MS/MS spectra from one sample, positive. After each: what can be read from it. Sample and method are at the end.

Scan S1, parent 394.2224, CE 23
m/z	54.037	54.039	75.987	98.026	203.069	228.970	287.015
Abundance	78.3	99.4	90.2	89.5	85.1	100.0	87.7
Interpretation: Tentative composition C21H32NO6+. A better scan would help confirm this. RT = 11.3 min

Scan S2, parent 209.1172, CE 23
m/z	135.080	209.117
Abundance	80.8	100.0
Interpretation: C12H17O3+; most likely C12H16O3 as [M+H]+. No structure assigned. RT = 11.6 min.
Peaks: 209.117 precursor | 135.080 C9H11O+ loss of C3H6O2

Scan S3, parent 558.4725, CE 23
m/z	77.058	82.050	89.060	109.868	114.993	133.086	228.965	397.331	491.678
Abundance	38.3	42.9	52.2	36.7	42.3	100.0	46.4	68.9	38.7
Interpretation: Tentative composition C32H64NO6+. RT = 11.6 min

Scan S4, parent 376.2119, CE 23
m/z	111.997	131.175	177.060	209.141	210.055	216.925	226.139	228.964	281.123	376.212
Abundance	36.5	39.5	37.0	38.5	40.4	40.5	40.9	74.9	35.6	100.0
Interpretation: Tentative composition C21H30NO5+. A better scan would help confirm this. Some main peaks are unassigned, so the spectrum may be mixed. RT = 11.4 min

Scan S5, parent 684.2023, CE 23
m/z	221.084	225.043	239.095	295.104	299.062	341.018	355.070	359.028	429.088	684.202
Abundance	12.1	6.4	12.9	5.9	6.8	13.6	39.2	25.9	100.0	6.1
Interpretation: Likely siloxane background ion. RT = 11.6 min

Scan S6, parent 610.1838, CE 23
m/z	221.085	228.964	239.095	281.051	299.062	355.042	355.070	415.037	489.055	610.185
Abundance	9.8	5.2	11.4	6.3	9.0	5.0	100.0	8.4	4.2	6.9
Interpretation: Likely siloxane background ion. RT = 11.5 min

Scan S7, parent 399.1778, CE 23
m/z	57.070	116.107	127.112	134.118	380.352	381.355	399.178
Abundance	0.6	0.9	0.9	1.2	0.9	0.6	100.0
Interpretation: Tentative composition C21H28NaO6+. This ion alone may not settle the call. RT = 11.5 min

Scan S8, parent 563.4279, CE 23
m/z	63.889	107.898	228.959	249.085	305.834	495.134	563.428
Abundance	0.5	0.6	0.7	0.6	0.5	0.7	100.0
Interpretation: Tentative composition C32H60NaO6+. A better scan would help confirm this. RT = 11.4 min

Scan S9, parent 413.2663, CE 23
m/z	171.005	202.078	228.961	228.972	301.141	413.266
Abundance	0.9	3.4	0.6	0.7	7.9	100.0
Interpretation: [M+Na]+ of C24H38O4; a weak lead is Diisooctyl phthalate, CC(C)CCCCCOC(=O)c1ccccc1C(=O)OCCCCCC(C)C or something close to it. Class: Benzene and substituted derivatives. RT = 11.5 min.
Possible structures for C24H38O4 [M+Na]+ (probability): 0.30 Dioctyl Phthalate, CCCCCCCCOC(=O)c1ccccc1C(=O)OCCCCCCCC | 0.08 Diisooctyl phthalate, CC(C)CCCCCOC(=O)c1ccccc1C(=O)OCCCCCC(C)C | 0.04 CCCCCCC(C)OC(=O)c1ccccc1C(=O)OC(C)CCCCCC | 0.58 other
Peaks: 413.266 precursor | 301.141 C16H22NaO4+

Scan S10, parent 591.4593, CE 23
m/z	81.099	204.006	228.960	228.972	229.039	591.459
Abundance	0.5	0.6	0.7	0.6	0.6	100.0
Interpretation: The ion is C34H64NaO6+. This ion alone may not settle the call. RT = 11.6 min

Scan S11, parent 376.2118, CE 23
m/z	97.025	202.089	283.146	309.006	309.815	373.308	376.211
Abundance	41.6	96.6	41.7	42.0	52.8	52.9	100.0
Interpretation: Tentative composition C21H30NO5+. A better scan would help confirm this. Some main peaks are unassigned, so the spectrum may be mixed. RT = 11.5 min

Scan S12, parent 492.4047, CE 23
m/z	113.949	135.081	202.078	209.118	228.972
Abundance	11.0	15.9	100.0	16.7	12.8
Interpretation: Tentative composition C30H54NO4+. A better scan would help confirm this. RT = 11.5 min

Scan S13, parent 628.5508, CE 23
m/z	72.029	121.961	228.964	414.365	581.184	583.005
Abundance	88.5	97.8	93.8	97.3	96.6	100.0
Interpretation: Tentative composition C37H74NO6+. A better scan would help confirm this. Some main peaks are unassigned, so the spectrum may be mixed. RT = 11.3 min

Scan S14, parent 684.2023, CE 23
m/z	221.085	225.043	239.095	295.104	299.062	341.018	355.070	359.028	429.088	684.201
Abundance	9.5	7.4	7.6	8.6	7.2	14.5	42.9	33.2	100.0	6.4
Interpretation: Likely siloxane background ion. RT = 11.4 min

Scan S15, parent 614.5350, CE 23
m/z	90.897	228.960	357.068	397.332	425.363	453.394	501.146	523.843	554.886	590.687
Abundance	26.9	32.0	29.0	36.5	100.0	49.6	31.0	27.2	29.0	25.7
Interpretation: C36H72NO6+; most likely C36H68O6 as [M+NH4]+. No structure assigned. Some main peaks are unassigned, so the spectrum may be mixed. RT = 11.5 min

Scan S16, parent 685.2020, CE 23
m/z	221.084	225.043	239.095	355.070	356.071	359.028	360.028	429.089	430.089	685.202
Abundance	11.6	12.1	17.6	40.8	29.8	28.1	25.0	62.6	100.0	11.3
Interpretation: Likely siloxane background ion. The spectrum may be mixed. RT = 11.4 min

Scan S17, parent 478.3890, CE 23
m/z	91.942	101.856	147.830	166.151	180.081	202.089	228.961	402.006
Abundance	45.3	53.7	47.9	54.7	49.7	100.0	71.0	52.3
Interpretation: Tentative composition C29H52NO4+. A better scan would help confirm this. Some main peaks are unassigned, so the spectrum may be mixed. The spectrum may be mixed. RT = 11.4 min

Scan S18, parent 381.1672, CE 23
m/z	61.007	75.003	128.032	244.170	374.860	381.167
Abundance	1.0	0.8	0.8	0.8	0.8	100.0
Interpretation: Tentative composition C21H26NaO5+. A better scan would help confirm this. RT = 11.4 min

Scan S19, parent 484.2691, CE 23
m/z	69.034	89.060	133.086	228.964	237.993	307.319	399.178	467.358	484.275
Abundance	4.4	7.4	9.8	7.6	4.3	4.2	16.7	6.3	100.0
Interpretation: Unassigned. RT = 11.6 min

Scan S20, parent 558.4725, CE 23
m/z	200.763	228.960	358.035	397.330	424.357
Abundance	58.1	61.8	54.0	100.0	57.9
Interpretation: Tentative composition C32H64NO6+. RT = 11.5 min

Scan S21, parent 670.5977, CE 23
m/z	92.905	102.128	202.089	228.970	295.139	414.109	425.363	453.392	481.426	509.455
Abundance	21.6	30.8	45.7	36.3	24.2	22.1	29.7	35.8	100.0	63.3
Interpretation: The ion is C40H80NO6+. A better scan would help confirm this. RT = 11.4 min

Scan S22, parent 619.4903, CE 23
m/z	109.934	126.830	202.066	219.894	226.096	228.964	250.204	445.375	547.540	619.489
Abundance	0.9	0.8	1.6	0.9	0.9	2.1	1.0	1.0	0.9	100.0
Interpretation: The ion is C36H68NaO6+. This ion alone may not settle the call. RT = 11.4 min

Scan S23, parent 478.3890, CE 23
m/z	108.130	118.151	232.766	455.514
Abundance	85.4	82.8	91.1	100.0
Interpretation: Tentative composition C29H52NO4+. Some main peaks are unassigned, so the spectrum may be mixed. The spectrum may be mixed. RT = 11.6 min

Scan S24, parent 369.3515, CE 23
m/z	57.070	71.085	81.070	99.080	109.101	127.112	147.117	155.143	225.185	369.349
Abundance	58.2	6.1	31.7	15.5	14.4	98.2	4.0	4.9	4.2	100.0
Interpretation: The ion is C27H45+. A better scan would help confirm this. The spectrum may be mixed. RT = 11.5 min

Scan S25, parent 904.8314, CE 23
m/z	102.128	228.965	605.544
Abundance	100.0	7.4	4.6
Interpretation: The ion is C57H110NO6+. Class: Glycerolipids. A better scan would help confirm this. RT = 11.6 min

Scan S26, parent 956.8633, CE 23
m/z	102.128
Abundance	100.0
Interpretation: Tentative composition C61H114NO6+. Class: Glycerolipids. RT = 11.6 min

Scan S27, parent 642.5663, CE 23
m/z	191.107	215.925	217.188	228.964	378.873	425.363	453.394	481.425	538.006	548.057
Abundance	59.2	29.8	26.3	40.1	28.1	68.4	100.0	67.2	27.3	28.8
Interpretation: C38H76NO6+; most likely C38H72O6 as [M+NH4]+. No structure assigned. Class: Glycerolipids. RT = 11.5 min.
Peaks: 481.425 C30H57O4+ | 453.394 C28H53O4+ | 425.363 C26H49O4+ | 191.107 C12H15O2+

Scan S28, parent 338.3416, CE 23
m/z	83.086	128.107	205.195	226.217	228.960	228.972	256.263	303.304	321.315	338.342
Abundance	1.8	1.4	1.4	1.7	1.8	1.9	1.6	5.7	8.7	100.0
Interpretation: C22H44NO+; most likely C22H43NO as [M+H]+. No structure assigned. RT = 11.4 min.
Peaks: 338.342 precursor | 321.315 C22H41O+ loss of NH3 | 303.304 C22H39+ loss of H2O + NH3 | 256.263 C16H34NO+ loss of C6H10 | 226.217 C14H28NO+ | 128.107 C7H14NO+ | 83.086 C6H11+

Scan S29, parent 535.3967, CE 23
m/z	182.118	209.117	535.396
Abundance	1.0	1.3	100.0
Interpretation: C30H56NaO6+; most likely C30H56O6 as [M+Na]+. No structure assigned. This ion alone may not settle the call. RT = 11.4 min.
Peaks: 535.396 precursor | 209.117 C12H17O3+

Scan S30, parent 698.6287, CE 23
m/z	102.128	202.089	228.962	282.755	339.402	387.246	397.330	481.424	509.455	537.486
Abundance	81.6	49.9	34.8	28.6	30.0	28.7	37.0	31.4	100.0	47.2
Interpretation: Tentative composition C42H84NO6+. Some main peaks are unassigned, so the spectrum may be mixed. RT = 11.5 min

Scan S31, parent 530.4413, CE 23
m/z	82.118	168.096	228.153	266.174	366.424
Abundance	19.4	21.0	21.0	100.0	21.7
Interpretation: Tentative composition C30H60NO6+. RT = 11.5 min.
Peaks: 266.174 C15H24NO3+

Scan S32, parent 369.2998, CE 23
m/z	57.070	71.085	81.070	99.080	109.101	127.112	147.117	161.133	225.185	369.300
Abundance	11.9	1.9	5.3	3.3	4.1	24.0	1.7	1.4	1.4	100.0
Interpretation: Tentative composition C22H41O4+. RT = 11.6 min.
Peaks: 369.300 precursor | 225.185 C14H25O2+ | 161.133 C12H17+ | 147.117 C11H15+ | 127.112 C8H15O+ | 109.101 C8H13+ | 99.080 C6H11O+ | 81.070 C6H9+ | 71.085 C5H11+ | 57.070 C4H9+

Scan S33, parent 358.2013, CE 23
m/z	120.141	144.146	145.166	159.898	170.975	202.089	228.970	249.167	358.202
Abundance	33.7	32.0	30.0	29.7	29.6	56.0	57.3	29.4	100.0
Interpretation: Tentative composition C21H28NO4+. A better scan would help confirm this. RT = 11.3 min

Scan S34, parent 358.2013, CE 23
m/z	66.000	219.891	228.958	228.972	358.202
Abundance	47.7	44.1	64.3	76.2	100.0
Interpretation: Tentative composition C21H28NO4+. A better scan would help confirm this. RT = 11.6 min

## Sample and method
Sample origin: Homo sapiens
Acquired on: Thermo Orbitrap Exploris 240
Preparation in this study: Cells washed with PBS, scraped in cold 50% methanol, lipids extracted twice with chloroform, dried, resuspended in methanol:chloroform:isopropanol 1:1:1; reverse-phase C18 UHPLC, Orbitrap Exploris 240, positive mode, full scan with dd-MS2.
Run details: treatment: HCMV infection (TB40/E-GFP); strain: HFF-hTERT fibroblasts; material: cultured fibroblast cells; time: 48 hours post infection; chromatography: Reversed phase; Phenomenex Kinetex C18 (100 x 2.1mm,2.6um)
Data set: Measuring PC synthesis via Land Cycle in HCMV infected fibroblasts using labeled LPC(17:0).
